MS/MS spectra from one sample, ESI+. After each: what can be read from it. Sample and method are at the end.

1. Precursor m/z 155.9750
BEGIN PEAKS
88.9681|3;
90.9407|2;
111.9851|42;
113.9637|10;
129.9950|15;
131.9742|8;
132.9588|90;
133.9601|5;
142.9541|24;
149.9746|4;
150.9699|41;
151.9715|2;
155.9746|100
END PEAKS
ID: Reads as inorganic or metal-containing ion. Retention time: 14.2 min.

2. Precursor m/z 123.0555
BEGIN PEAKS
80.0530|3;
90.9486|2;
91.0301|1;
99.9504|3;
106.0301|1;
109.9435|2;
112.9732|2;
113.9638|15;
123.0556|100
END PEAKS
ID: Tentative composition C6H7N2O+. This scan alone may not settle the call. Retention time: 14.3 min.

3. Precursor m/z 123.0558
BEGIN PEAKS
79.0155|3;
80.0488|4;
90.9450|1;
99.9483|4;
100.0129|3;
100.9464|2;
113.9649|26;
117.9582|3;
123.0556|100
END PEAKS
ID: Tentative composition C6H7N2O+. Retention time: 14.4 min.

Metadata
Mass spectrometer: maXis
Run type: blank
Title: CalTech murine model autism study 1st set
